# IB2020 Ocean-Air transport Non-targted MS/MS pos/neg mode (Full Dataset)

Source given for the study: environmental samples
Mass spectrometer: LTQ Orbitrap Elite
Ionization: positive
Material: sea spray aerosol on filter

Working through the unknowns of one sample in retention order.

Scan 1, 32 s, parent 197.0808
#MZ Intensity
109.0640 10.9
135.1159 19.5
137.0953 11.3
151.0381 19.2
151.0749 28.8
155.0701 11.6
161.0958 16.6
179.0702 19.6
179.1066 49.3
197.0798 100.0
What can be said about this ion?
Ion formula probably C10H13O4+.

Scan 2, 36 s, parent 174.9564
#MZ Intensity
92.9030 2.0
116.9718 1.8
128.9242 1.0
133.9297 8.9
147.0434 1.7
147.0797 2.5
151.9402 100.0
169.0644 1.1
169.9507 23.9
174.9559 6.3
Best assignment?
Reads as inorganic or metal-containing ion. Estimated probability 0.80.

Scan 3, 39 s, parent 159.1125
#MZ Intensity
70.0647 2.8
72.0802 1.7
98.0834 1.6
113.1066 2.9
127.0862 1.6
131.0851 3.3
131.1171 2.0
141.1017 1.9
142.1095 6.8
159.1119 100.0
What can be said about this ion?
Ion C7H15N2O2+, likely [M+H]+ of C7H14N2O2; structure open. Estimated probability 0.77.
Fragment ions: 70.0647: C4H8N+ (C3H7NO2 lost); 72.0802: C4H10N+ (C3H5NO2 lost); 113.1066: C6H13N2+ (CH2O2 lost); 127.0862: C6H11N2O+ (CH4O lost); 131.1171: C6H15N2O+ (CO lost); 141.1017: C7H13N2O+ (H2O lost); 159.1119: precursor

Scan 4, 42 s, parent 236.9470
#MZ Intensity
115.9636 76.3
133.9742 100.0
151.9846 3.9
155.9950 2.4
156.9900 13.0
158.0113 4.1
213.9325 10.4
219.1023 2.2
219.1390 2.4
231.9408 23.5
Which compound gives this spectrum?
Reads as inorganic or metal-containing ion. Estimated probability 0.80.

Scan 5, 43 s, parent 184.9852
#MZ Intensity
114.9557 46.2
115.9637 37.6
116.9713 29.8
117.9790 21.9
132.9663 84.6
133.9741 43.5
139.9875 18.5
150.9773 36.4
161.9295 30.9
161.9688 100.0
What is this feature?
Reads as inorganic or metal-containing ion. Estimated probability 0.80.

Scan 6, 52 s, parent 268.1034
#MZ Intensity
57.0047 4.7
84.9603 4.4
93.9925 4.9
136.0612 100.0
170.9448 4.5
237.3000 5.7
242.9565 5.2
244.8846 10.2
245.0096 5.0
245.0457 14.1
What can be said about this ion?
Ion formula probably C10H14N5O4+. Estimated probability 0.70.
Fragment ions: 93.9925: C4NO2+; 136.0612: C5H6N5+
Structure candidates for C10H13N5O4 [M+H]+, most likely first: 2-(hydroxymethyl)-5-(2-imino-1H-purin-9-yl)oxolane-3,4-diol, N=c1nc2c(c[nH]1)ncn2C1OC(CO)C(O)C1O 13%; Adenosine, Nc1ncnc2c1ncn2C1OC(CO)C(O)C1O 8%; 2-(6-aminopurin-9-yl)oxane-3,4,5-triol, Nc1ncnc2c1ncn2C1OCC(O)C(O)C1O 4%; something else 75%

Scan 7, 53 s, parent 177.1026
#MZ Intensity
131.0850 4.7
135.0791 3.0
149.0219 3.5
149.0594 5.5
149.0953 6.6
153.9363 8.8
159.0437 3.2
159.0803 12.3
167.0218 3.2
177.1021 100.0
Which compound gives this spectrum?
Ion formula probably C10H13N2O+.

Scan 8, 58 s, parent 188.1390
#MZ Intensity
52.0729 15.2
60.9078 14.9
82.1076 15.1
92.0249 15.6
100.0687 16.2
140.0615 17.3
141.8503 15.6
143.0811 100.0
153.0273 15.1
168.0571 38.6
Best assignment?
Neutral losses: C2H7N to 143.0811. Small ions: 143.0811 C6H11N2O2+. Formula: undetermined. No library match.
